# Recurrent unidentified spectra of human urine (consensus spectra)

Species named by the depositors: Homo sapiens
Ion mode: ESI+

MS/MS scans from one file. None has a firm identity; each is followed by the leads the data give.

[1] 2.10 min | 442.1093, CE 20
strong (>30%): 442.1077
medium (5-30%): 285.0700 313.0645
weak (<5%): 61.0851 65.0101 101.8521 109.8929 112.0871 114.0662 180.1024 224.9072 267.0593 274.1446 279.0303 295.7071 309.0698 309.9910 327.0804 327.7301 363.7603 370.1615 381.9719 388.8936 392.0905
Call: Fragments with one fitting formula: 114.0662 C4H8N3O+, 112.0871 C5H10N3+. Tentative formulas, best first: C17H20N3O11+ 0.34. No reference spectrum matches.

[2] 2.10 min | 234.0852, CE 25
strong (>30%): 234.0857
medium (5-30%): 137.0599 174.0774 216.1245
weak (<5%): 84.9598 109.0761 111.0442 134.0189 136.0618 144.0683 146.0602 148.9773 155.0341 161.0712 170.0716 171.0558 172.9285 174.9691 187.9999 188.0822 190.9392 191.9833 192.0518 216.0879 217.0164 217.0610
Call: Ion formula probably C9H13N3NaO3+. This ion alone may not settle the call.

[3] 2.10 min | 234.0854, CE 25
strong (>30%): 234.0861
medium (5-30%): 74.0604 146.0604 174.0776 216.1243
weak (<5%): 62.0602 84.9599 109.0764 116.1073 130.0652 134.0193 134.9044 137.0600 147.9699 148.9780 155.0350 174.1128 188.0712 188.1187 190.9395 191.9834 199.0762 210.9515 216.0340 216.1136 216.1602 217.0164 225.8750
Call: Ion formula probably C9H13N3NaO3+. This ion alone may not settle the call.

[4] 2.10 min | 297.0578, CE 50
strong (>30%): 77.0057 [C2H5OS+] 132.0479 [C5H10NOS+ (loss of C4H7NO4S)] 176.0377 [C6H10NO3S+ (loss of C3H7NO2S)]
medium (5-30%): 56.9647 61.0396 74.0058 [C2H4NS+] 74.0236 [C2H4NO2+] 83.0127 [C4H3O2+] 86.0600 [C4H8NO+] 100.0757 [C5H10NO+ (loss of C4H7NO4S2)] 101.0233 [C4H5O3+ (loss of C5H12N2O2S2)] 110.0712 115.9783 120.0114 [C3H6NO2S+ (loss of C6H11NO3S)] 143.0159 [C6H7O2S+ (loss of C3H10N2O3S)] 144.9806 158.0269 [C6H8NO2S+ (loss of C3H9NO3S)] 158.9883 160.0425 [C6H10NO2S+ (loss of C3H7NO3S)] 162.9910 166.0176 [C4H8NO4S+ (loss of C5H9NOS)] 184.0286 [C4H10NO5S+ (loss of C5H7NS)] 209.0231 [C5H9N2O5S+ (loss of C4H8S)]
weak (<5%): 93.0696 [C7H9+] 97.9675 104.0165 [C3H6NOS+ (loss of C6H11NO4S)] 116.9970 181.9896
Call: C9H17N2O5S2+; most likely C9H16N2O5S2 as [M+H]+. No structure assigned. Class: Carboxylic acids and derivatives. This scan alone may not settle the call. Confidence 0.93.

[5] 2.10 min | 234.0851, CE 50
strong (>30%): 174.0775 [C8H11N2NaO+•]
medium (5-30%): 56.9648 91.0543 [C7H7+ (loss of C2H6N3NaO3)] 109.0760 [C6H9N2+ (loss of C3H4NNaO3)] 133.0513 146.0603 [C9H8NO+ (loss of H5N2NaO2)] 178.2258 200.0936 201.1013 216.1245
weak (<5%): 55.0542 [C4H7+ (loss of C5H6N3NaO3)] 118.0652 [C8H8N+ (loss of CH5N2NaO3)]
Call: C9H13N3NaO3+; most likely C9H13N3O3 as [M+Na]+. No structure assigned. This ion alone may not settle the call. Confidence 0.70.

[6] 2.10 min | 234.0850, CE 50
strong (>30%): 174.0775 [C8H11N2NaO+•]
medium (5-30%): 55.0542 [C4H7+ (loss of C5H6N3NaO3)] 56.9648 67.0542 [C5H7+ (loss of C4H6N3NaO3)] 68.0494 [C4H6N+ (loss of C5H7N2NaO3)] 70.0651 [C4H8N+ (loss of C5H5N2NaO3)] 72.0807 [C4H10N+ (loss of C5H3N2NaO3)] 81.0335 [C5H5O+ (loss of C4H8N3NaO2)] 84.0807 [C5H10N+ (loss of C4H3N2NaO3)] 84.9596 90.9476 91.0542 [C7H7+ (loss of C2H6N3NaO3)] 95.0604 [C5H7N2+ (loss of C4H6NNaO3)] 109.0759 [C6H9N2+ (loss of C3H4NNaO3)] 110.0601 [C6H8NO+ (loss of C3H5N2NaO2)] 116.9661 119.0491 [C8H7O+ (loss of CH6N3NaO2)] 130.0653 132.0805 133.0512 134.0599 [C8H8NO+ (loss of CH5N2NaO2)] 137.0233 [C7H5O3+ (loss of C2H8N3Na)] 137.0596 [C8H9O2+ (loss of CH4N3NaO)] 146.0599 [C9H8NO+ (loss of H5N2NaO2)] 160.0621 200.0928 201.1009 216.1242
Call: C9H13N3NaO3+; most likely C9H13N3O3 as [M+Na]+. No structure assigned. This ion alone may not settle the call. Confidence 0.70.

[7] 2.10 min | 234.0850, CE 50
strong (>30%): 131.0605 [C8H7N2+ (loss of CH6NNaO3)] 136.0619 174.0775 [C8H11N2NaO+•]
medium (5-30%): 55.0542 [C4H7+ (loss of C5H6N3NaO3)] 56.9649 84.0807 [C5H10N+ (loss of C4H3N2NaO3)] 84.9597 91.0544 [C7H7+ (loss of C2H6N3NaO3)] 109.0760 [C6H9N2+ (loss of C3H4NNaO3)] 118.0650 [C8H8N+ (loss of CH5N2NaO3)] 119.0353 119.0490 [C8H7O+ (loss of CH6N3NaO2)] 121.0508 130.0652 133.0512 137.0596 [C8H9O2+ (loss of CH4N3NaO)] 143.0603 [C9H7N2+ (loss of H6NNaO3)] 144.0682 [C9H8N2+•] 145.0762 [C9H9N2+ (loss of H4NNaO3)] 146.0598 [C9H8NO+ (loss of H5N2NaO2)] 148.0618 160.0618 170.0712 171.0553 174.9688 200.0929 201.1008 216.1245
Call: Ion formula probably C9H13N3NaO3+. Confidence 0.53.

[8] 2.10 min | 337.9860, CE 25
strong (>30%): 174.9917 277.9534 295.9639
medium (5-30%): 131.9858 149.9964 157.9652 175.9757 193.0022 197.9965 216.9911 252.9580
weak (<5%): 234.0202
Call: Reads as inorganic or metal-containing ion. This scan alone may not settle the call. Confidence 0.78.

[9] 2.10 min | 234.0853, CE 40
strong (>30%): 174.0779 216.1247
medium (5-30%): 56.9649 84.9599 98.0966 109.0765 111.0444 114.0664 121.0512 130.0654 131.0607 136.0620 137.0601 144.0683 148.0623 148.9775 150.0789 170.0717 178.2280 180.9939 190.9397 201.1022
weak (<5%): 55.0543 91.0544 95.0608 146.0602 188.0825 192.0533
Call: Ion formula probably C9H13N3NaO3+. This ion alone may not settle the call.

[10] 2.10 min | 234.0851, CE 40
strong (>30%): 174.0776 [C8H11N2NaO+•] 216.1245
medium (5-30%): 98.0965 [C6H12N+ (loss of C3HN2NaO3)] 109.0760 [C6H9N2+ (loss of C3H4NNaO3)] 137.0597 [C8H9O2+ (loss of CH4N3NaO)] 146.0602 [C9H8NO+ (loss of H5N2NaO2)] 201.1012
weak (<5%): 55.0543 [C4H7+ (loss of C5H6N3NaO3)] 56.9648 74.0602 [C3H8NO+ (loss of C6H5N2NaO2)] 150.0554 [C8H8NO2+ (loss of CH5N2NaO)] 164.0703 [C9H10NO2+ (loss of H3N2NaO)] 188.0714 200.0934
Call: C9H13N3NaO3+; most likely C9H13N3O3 as [M+Na]+. No structure assigned. This ion alone may not settle the call. Confidence 0.70.

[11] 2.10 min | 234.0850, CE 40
strong (>30%): 174.0775 [C8H11N2NaO+•] 216.1245
medium (5-30%): 56.9648 70.0650 [C4H8N+ (loss of C5H5N2NaO3)] 84.0442 [C4H6NO+ (loss of C5H7N2NaO2)] 84.0807 [C5H10N+ (loss of C4H3N2NaO3)] 84.9597 90.9478 109.0760 [C6H9N2+ (loss of C3H4NNaO3)] 130.0649 131.0603 [C8H7N2+ (loss of CH6NNaO3)] 134.0599 [C8H8NO+ (loss of CH5N2NaO2)] 136.0617 137.0594 [C8H9O2+ (loss of CH4N3NaO)] 144.0680 [C9H8N2+•] 146.0599 [C9H8NO+ (loss of H5N2NaO2)] 148.9768 160.0616 [C7H9N2NaO+•] 170.0712 171.0556 172.9281 174.9687 180.9932 185.9242 190.9391 191.9226 209.0079 216.0880
Call: C9H13N3NaO3+; most likely C9H13N3O3 as [M+Na]+. No structure assigned. This ion alone may not settle the call. Confidence 0.70.

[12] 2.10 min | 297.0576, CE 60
strong (>30%): 77.0058 [C2H5OS+]
medium (5-30%): 56.9649 57.0336 [C3H5O+] 58.9951 [C2H3S+] 61.0108 [C2H5S+] 74.0061 [C2H4NS+] 74.0238 [C2H4NO2+] 83.0129 [C4H3O2+] 132.0479 [C5H10NOS+ (loss of C4H7NO4S)] 143.0163 [C6H7O2S+ (loss of C3H10N2O3S)]
weak (<5%): 120.0114 [C3H6NO2S+ (loss of C6H11NO3S)] 158.0271 [C6H8NO2S+ (loss of C3H9NO3S)] 176.0375 [C6H10NO3S+ (loss of C3H7NO2S)]
Call: C9H17N2O5S2+; most likely C9H16N2O5S2 as [M+H]+. No structure assigned. Class: Carboxylic acids and derivatives. This scan alone may not settle the call. Confidence 0.93.

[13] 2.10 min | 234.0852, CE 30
strong (>30%): 174.0776 [C8H11N2NaO+•] 216.1245 234.0860 [precursor]
medium (5-30%): 84.9597 109.0761 [C6H9N2+ (loss of C3H4NNaO3)] 111.0442 [C6H7O2+ (loss of C3H6N3NaO)] 137.0600 [C8H9O2+ (loss of CH4N3NaO)] 146.0602 [C9H8NO+ (loss of H5N2NaO2)] 170.0714 174.9689 178.2262 188.0819
weak (<5%): 171.0557 190.9390 216.0875
Call: C9H13N3NaO3+; most likely C9H13N3O3 as [M+Na]+. No structure assigned. This ion alone may not settle the call. Confidence 0.70.

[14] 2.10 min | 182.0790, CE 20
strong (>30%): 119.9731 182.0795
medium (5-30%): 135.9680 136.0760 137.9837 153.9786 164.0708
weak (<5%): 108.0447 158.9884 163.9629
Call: Fragments with one fitting formula: 108.0447 C6H6NO+. Formula: undetermined. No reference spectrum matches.

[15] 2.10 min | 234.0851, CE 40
strong (>30%): 174.0776 [C8H11N2NaO+•] 216.1246
medium (5-30%): 109.0762 [C6H9N2+ (loss of C3H4NNaO3)] 131.0605 [C8H7N2+ (loss of CH6NNaO3)] 137.0598 [C8H9O2+ (loss of CH4N3NaO)] 146.0603 [C9H8NO+ (loss of H5N2NaO2)] 201.1014
Call: C9H13N3NaO3+; most likely C9H13N3O3 as [M+Na]+. No structure assigned. This ion alone may not settle the call. Confidence 0.70.

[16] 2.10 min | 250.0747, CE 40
strong (>30%): 88.0218 [C3H6NS+ (loss of C6H10O5)] 111.0443 [C6H7O2+ (loss of C3H9NO3S)]
medium (5-30%): 58.0652 [C3H8N+ (loss of C6H8O5S)] 58.9952 [C2H3S+ (loss of C7H13NO5)] 73.0109 [C3H5S+ (loss of C6H11NO5)] 76.0218 [C2H6NS+ (loss of C7H10O5)] 83.0494 [C5H7O+ (loss of C4H9NO4S)] 86.0061 [C3H4NS+ (loss of C6H12O5)] 101.0058 [C4H5OS+ (loss of C5H11NO4)] 105.0007 [C3H5O2S+ (loss of C6H11NO3)] 115.0214 [C5H7OS+ (loss of C4H9NO4)] 116.0021 122.0272 [C3H8NO2S+ (loss of C6H8O3)] 129.0548 [C6H9O3+ (loss of C3H7NO2S)] 132.0116 [C4H6NO2S+ (loss of C5H10O3)] 133.0319 [C5H9O2S+ (loss of C4H7NO3)] 134.0272 [C4H8NO2S+ (loss of C5H8O3)] 136.0758 [C8H10NO+ (loss of CH6O4S)] 146.0272 [C5H8NO2S+ (loss of C4H8O3)] 154.0178 [C3H8NO4S+ (loss of C6H8O)] 171.0444 184.0086 227.0341
weak (<5%): 56.9649 86.9901 [C3H3OS+ (loss of C6H13NO4)] 134.0126
Call: Ion formula probably C9H16NO5S+. Confidence 0.51.

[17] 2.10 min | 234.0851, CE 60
strong (>30%): 174.0776 [C8H11N2NaO+•]
medium (5-30%): 56.9650 81.0447 [C4H5N2+ (loss of C5H8NNaO3)] 84.9597 90.9477 91.0544 [C7H7+ (loss of C2H6N3NaO3)] 106.0402 [C5H4N3+ (loss of C4H9NaO3)] 118.0652 [C8H8N+ (loss of CH5N2NaO3)] 130.0653 131.0606 [C8H7N2+ (loss of CH6NNaO3)] 133.0510 144.0683 146.0603 [C9H8NO+ (loss of H5N2NaO2)] 160.0617 200.0932
weak (<5%): 68.0495 [C4H6N+ (loss of C5H7N2NaO3)] 109.0760 [C6H9N2+ (loss of C3H4NNaO3)] 201.1012
Call: C9H13N3NaO3+; most likely C9H13N3O3 as [M+Na]+. No structure assigned. This ion alone may not settle the call. Confidence 0.70.

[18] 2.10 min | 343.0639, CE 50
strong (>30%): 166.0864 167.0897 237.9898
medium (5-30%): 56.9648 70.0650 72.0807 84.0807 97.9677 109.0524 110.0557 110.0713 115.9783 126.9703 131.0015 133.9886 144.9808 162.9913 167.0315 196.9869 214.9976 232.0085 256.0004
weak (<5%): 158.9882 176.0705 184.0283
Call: Mass differences fit C6H8O6 to 167.0315. Fragments with one fitting formula: 110.0713 C5H8N3+, 84.0807 C5H10N+, 72.0807 C4H10N+, 70.0650 C4H8N+. Formula: undetermined. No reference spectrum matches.

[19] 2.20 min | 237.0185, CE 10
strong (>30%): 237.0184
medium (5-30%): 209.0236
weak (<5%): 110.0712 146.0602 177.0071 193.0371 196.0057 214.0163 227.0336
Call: Mass differences fit CO to 209.0236. Formula: undetermined. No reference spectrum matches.
